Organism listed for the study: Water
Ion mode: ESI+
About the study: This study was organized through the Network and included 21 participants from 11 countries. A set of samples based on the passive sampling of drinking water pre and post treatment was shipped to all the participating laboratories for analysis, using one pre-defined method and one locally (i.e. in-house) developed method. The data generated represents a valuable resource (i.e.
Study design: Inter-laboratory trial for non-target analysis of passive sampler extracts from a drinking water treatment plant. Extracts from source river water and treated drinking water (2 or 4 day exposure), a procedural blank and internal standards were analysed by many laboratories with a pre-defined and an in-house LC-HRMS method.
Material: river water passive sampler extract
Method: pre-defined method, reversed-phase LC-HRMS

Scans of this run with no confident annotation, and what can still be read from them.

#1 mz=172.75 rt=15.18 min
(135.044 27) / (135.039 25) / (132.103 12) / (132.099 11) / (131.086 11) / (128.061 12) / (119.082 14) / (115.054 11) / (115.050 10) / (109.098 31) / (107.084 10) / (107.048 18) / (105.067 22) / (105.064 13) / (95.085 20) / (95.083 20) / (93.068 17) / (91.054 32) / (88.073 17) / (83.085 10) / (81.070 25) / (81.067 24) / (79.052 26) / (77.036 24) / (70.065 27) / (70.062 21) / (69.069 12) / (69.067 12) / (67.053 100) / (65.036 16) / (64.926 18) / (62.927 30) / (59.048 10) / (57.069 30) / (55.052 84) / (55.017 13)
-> Formula: undetermined. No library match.

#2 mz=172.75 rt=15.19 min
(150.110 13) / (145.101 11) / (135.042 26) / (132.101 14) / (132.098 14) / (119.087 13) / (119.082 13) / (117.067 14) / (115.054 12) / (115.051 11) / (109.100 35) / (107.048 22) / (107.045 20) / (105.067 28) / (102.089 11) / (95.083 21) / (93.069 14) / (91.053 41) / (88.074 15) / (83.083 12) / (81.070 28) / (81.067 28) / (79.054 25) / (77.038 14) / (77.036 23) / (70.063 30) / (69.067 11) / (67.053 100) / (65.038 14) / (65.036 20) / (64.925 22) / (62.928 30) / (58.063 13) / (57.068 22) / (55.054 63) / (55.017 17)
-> Formula: undetermined. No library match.

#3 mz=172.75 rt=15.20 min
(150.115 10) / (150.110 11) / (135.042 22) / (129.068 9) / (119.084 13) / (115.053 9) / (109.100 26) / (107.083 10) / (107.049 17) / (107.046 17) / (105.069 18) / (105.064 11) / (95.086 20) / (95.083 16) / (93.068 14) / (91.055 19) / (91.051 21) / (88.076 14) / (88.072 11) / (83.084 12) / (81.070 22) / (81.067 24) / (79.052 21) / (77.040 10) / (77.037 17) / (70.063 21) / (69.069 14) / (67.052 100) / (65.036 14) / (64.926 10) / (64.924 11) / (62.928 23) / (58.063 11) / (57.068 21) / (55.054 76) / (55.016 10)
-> Formula: undetermined. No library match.

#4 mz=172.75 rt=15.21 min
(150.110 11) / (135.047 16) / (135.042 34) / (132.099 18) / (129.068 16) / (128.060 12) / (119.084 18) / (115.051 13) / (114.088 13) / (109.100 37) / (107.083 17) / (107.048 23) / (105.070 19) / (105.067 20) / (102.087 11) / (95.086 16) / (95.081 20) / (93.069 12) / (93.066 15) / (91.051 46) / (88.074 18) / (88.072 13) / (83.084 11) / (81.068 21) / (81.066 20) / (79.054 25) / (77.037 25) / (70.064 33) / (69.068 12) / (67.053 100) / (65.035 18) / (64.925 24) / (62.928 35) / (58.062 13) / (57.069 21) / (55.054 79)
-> Formula: undetermined. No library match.

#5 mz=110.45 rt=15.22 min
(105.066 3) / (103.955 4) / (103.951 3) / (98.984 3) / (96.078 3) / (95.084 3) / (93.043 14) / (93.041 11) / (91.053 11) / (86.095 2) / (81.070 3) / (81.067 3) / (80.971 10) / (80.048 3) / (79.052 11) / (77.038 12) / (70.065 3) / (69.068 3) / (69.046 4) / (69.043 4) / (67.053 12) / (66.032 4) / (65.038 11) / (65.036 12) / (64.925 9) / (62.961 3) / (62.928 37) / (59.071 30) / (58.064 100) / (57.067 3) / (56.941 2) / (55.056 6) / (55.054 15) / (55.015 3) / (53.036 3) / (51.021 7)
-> Formula: undetermined. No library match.

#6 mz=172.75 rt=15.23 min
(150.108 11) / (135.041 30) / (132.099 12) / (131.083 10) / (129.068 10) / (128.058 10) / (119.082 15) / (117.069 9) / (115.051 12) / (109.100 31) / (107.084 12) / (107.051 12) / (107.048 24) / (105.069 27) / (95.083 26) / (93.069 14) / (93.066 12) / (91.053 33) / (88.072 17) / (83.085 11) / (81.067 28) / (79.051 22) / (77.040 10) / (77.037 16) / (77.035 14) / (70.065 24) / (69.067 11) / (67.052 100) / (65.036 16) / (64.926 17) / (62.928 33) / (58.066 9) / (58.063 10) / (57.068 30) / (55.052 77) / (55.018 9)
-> Formula: undetermined. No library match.

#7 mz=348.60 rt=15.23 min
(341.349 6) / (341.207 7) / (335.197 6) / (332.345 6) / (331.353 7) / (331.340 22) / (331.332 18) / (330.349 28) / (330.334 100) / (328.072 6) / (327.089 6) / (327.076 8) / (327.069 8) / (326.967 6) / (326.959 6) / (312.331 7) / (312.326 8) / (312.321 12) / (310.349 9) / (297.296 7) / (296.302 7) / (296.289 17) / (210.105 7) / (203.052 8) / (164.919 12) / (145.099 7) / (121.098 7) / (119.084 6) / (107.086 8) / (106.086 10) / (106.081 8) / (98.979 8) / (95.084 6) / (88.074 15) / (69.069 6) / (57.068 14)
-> By mass alone: 121.098 C4H13N2O2+, 107.086 C8H11+. Formula: undetermined. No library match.

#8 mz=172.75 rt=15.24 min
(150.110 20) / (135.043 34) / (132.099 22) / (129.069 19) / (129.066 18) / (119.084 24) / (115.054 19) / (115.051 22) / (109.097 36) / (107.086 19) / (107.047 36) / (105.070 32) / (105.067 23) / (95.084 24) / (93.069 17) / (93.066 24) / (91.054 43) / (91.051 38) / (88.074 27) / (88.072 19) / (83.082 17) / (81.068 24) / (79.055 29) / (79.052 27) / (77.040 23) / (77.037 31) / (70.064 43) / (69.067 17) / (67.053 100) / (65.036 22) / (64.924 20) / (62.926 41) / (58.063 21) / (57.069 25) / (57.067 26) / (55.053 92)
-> Formula: undetermined. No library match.

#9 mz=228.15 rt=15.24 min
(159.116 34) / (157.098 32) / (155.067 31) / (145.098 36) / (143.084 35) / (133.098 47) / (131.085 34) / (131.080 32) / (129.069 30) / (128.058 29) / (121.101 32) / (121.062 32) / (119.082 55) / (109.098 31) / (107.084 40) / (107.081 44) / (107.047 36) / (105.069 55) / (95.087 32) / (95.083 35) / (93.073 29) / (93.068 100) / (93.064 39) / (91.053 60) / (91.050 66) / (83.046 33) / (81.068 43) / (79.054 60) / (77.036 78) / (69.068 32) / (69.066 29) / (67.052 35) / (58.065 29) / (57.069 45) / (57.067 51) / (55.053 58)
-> By mass alone: 107.081 C3H11N2O2+, 58.065 C3H8N+, 57.069 C4H9+. Formula: undetermined. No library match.

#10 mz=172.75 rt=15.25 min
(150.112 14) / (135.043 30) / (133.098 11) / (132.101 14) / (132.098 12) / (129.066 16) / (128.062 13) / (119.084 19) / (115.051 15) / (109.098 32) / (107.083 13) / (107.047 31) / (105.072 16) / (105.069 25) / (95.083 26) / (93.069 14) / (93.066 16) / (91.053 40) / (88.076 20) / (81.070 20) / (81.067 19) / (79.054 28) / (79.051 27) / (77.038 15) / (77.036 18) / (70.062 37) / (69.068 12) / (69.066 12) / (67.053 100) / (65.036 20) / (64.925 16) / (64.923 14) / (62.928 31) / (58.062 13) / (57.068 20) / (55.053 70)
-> Formula: undetermined. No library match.

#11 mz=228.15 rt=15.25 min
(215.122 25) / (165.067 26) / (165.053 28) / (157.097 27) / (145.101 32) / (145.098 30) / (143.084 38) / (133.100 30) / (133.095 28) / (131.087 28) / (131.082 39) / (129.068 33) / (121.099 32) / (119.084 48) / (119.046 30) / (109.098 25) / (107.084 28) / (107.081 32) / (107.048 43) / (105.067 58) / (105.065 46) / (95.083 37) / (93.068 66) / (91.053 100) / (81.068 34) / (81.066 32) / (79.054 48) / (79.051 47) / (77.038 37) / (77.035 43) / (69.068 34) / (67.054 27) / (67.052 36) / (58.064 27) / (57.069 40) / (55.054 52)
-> By mass alone: 145.101 C11H13+, 107.081 C3H11N2O2+, 77.038 C6H5+, 67.054 C5H7+, 57.069 C4H9+. Formula: undetermined. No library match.

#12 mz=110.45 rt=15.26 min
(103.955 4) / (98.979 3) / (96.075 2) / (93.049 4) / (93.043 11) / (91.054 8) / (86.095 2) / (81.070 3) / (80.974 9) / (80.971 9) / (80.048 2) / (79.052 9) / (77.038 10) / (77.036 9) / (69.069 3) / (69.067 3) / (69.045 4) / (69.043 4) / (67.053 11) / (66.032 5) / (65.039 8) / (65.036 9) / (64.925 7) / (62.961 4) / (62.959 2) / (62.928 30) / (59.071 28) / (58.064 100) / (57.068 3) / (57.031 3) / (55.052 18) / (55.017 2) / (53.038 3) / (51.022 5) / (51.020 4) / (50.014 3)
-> Formula: undetermined. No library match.

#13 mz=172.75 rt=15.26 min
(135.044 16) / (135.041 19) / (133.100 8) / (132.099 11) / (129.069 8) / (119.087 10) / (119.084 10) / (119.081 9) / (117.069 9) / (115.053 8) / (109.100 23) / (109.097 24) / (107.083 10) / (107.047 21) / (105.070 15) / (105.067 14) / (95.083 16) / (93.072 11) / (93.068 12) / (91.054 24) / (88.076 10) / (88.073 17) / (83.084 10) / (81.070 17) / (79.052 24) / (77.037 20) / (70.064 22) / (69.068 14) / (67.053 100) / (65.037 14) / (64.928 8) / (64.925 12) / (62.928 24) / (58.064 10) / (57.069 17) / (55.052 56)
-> Formula: undetermined. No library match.

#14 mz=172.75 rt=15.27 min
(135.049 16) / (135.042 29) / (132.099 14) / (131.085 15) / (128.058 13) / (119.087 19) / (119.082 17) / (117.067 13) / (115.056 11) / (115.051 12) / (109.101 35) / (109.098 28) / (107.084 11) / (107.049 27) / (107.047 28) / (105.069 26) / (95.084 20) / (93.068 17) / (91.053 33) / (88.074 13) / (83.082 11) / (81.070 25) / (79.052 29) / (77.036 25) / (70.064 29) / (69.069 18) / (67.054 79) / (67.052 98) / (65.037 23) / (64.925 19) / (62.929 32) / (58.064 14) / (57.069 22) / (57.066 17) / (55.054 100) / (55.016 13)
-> Formula: undetermined. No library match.

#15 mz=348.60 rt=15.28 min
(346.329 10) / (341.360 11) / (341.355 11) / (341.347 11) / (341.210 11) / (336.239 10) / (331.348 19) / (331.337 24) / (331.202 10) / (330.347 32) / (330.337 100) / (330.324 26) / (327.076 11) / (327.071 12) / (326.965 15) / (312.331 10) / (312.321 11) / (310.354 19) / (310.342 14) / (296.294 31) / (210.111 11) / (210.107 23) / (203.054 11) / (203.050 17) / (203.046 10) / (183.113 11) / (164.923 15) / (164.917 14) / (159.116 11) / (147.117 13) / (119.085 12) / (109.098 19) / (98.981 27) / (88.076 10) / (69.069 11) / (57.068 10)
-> By mass alone: 147.117 C11H15+, 119.085 C9H11+, 88.076 C4H10NO+, 69.069 C5H9+. Formula: undetermined. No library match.

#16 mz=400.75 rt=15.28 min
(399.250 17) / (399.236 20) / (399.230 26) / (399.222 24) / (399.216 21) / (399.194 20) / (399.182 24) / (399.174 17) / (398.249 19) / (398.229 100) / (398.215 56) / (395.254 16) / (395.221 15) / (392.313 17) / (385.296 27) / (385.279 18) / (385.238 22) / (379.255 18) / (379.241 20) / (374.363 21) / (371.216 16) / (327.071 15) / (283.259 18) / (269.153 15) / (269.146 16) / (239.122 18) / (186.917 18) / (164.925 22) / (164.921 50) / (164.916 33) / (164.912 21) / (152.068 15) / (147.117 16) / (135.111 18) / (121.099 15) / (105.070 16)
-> By mass alone: 147.117 C11H15+, 105.070 C8H9+. Formula: undetermined. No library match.
